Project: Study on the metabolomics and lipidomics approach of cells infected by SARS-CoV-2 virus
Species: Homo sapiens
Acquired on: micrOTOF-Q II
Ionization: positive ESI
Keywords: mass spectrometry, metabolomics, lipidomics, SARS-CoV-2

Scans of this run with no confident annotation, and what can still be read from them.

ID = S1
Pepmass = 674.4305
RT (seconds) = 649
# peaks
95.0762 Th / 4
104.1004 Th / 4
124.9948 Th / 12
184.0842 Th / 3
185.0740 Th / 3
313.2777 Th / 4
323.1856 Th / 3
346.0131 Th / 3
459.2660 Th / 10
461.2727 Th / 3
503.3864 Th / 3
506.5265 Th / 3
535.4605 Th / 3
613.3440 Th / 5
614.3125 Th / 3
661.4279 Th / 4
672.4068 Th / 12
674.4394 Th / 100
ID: Tentative composition C35H65NO9P+. A better scan would help confirm this.

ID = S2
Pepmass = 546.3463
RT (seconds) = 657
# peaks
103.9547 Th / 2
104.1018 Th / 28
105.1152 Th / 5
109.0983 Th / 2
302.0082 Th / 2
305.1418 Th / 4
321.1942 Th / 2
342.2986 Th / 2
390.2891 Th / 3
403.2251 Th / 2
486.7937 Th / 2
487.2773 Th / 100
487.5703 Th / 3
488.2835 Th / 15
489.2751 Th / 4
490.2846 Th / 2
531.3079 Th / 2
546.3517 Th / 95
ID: A weak lead: LPC 18:0, C26H54NO7P, [M+Na]+.
Peak assignments: 546.3517: precursor; 487.2773: C23H45NaO7P+ (loss of C3H9N)

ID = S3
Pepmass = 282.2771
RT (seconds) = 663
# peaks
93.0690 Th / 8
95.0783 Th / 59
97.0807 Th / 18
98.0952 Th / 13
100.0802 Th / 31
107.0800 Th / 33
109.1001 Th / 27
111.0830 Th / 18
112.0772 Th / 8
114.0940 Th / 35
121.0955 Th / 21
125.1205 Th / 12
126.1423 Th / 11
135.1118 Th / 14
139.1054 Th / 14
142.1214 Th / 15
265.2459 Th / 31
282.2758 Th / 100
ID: Tentative composition C18H36NO+. Some main peaks are unassigned, so the spectrum may be mixed.

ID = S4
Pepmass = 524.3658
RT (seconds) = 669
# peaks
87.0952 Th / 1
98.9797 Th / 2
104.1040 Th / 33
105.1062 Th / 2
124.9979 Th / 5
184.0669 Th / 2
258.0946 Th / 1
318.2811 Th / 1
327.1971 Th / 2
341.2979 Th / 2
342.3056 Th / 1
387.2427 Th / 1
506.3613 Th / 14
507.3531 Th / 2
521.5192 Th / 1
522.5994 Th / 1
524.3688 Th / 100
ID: Tentative composition C26H55NO7P+. This ion alone may not settle the call.

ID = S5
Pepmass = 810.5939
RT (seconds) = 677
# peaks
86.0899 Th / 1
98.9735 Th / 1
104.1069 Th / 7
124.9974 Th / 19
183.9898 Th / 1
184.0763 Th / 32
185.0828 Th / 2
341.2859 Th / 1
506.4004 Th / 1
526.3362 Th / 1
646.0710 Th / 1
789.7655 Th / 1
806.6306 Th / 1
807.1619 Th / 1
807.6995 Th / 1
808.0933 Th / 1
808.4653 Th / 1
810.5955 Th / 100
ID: Composition C46H85NO8P+; not identified further. A better scan would help confirm this.

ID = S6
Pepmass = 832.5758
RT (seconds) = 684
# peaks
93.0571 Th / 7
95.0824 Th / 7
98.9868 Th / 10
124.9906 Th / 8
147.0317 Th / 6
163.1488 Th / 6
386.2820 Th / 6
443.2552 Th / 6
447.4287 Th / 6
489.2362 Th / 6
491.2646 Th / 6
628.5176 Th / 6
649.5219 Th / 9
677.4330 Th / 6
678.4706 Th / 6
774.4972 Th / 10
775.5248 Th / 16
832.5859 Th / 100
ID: Composition C46H84NNaO8P+; not identified further. This ion alone may not settle the call.

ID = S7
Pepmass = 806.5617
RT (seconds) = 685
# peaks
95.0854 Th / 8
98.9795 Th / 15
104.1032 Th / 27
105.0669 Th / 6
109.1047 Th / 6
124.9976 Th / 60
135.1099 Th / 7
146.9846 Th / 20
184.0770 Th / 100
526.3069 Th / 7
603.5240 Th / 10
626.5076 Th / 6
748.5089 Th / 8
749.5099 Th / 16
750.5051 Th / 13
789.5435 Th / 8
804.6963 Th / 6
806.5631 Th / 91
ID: Composition C46H81NO8P+; not identified further.

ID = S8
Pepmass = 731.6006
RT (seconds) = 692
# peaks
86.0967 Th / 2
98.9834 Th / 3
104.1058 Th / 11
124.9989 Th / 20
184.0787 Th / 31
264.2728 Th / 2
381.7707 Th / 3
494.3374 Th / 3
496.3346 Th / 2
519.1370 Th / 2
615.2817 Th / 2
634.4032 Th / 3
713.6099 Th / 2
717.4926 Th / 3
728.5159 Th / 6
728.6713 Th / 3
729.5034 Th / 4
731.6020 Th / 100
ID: Composition C41H84N2O6P+; not identified further.

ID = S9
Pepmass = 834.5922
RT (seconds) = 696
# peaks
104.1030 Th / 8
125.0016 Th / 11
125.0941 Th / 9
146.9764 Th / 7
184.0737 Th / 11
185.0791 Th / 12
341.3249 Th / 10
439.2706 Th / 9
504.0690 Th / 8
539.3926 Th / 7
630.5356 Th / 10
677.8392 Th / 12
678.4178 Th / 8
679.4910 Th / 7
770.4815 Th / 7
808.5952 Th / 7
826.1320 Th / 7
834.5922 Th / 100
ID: Tentative composition C48H85NO8P+.

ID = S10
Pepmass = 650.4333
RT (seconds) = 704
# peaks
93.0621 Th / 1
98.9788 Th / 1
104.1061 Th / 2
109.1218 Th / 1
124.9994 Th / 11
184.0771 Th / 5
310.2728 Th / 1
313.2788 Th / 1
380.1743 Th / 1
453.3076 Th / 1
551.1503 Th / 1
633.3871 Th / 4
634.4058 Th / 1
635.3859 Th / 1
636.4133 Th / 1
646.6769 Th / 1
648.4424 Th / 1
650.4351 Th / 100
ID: A weak lead: PC 25:1;O, C33H64NO9P, [M+H]+.
Peak assignments: 650.4351: precursor; 634.4058: C32H61NO9P+ (loss of CH4); 310.2728: C19H36NO2+; 124.9994: C2H6O4P+; 104.1061: C5H14NO+

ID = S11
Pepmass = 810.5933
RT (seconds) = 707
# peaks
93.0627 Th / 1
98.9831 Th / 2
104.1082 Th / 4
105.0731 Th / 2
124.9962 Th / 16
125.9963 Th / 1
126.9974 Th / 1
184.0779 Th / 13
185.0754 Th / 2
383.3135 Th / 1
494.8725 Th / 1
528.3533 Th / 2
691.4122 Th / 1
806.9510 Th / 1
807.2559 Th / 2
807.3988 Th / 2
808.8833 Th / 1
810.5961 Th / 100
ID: Composition C46H85NO8P+; not identified further. A better scan would help confirm this.

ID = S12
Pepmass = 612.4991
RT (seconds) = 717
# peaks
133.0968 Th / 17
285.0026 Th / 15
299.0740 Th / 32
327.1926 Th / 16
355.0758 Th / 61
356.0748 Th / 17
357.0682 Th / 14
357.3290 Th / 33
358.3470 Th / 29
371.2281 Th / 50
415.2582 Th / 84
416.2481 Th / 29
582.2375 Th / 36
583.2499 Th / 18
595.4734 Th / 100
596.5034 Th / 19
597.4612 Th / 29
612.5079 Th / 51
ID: Losses from the precursor: NH3 to 595.4734.

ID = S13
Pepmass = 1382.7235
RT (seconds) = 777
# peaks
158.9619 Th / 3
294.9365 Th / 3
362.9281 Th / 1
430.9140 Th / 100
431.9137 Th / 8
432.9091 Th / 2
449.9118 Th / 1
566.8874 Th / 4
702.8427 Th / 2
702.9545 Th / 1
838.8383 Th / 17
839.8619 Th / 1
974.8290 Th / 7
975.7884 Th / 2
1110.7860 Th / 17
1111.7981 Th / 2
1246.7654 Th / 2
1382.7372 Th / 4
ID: Likely salt cluster ion: C17H8O25F24P2Na11+.

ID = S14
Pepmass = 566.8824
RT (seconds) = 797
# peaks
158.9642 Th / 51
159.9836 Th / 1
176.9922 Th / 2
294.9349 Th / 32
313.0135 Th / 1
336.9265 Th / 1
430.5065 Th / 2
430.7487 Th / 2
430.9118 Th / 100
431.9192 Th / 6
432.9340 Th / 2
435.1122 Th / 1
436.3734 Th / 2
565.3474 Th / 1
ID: Reads as inorganic or metal-containing ion.

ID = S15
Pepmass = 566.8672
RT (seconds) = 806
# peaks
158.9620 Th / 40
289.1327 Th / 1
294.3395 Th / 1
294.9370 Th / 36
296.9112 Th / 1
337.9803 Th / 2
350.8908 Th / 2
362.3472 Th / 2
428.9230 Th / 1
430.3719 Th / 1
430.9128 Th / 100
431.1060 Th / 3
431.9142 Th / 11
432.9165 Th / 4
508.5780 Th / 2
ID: Reads as inorganic or metal-containing ion.

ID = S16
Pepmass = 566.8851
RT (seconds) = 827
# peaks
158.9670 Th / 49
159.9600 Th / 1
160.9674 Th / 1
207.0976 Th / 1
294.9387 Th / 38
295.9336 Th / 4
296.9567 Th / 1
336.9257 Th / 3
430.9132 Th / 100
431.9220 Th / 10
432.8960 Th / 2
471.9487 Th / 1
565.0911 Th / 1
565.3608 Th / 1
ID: Reads as inorganic or metal-containing ion.

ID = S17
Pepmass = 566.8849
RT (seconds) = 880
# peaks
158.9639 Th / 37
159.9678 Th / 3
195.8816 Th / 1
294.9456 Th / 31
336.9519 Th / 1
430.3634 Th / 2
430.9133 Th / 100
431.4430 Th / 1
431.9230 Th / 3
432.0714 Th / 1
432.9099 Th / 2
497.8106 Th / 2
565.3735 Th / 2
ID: Reads as inorganic or metal-containing ion.

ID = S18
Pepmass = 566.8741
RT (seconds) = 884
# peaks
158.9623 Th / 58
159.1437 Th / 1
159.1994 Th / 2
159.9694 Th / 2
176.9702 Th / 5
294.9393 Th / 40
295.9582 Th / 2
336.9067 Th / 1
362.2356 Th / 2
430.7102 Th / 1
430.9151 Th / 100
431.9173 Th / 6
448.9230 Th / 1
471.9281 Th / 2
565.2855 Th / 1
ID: Reads as inorganic or metal-containing ion.

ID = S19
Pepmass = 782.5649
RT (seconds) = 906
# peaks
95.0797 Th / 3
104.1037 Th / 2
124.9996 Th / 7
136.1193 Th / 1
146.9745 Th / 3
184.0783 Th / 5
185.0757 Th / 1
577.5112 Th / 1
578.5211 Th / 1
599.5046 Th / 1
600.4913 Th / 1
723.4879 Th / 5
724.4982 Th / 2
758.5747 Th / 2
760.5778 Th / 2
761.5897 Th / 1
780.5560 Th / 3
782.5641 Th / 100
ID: Probably PC 36:4, C44H80NO8P, as [M+H]+.

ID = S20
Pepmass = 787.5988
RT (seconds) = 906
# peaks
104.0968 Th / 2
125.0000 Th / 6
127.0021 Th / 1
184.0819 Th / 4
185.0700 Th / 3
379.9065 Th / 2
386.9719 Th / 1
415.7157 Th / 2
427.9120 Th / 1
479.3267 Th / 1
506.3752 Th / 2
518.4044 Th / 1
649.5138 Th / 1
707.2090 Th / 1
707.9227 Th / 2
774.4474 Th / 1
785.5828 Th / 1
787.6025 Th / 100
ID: Tentative composition C44H85NO8P+. The selected precursor is its M+1 isotope peak.

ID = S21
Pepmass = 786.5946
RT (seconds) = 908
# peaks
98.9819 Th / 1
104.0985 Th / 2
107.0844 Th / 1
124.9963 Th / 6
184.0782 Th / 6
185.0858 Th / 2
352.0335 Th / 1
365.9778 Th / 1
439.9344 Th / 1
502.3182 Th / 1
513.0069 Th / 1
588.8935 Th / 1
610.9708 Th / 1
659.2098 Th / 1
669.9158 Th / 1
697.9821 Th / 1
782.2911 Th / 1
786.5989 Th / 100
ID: Composition C44H85NO8P+; not identified further.

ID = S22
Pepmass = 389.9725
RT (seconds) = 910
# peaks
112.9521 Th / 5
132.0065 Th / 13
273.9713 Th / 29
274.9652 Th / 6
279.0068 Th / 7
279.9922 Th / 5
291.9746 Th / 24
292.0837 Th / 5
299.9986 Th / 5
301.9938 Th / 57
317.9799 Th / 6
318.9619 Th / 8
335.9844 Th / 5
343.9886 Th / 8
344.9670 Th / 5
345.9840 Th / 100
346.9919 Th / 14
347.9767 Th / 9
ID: Reads as inorganic or metal-containing ion. A better scan would help confirm this.

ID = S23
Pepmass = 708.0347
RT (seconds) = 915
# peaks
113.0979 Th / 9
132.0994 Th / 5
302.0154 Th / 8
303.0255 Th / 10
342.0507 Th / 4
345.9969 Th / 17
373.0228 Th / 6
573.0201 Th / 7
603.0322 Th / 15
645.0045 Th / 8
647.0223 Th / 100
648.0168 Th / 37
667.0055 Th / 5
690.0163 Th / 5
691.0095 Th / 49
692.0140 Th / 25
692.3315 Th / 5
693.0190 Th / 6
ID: Losses from the precursor: NH3 to 691.0095, C2H4O2 to 648.0168.
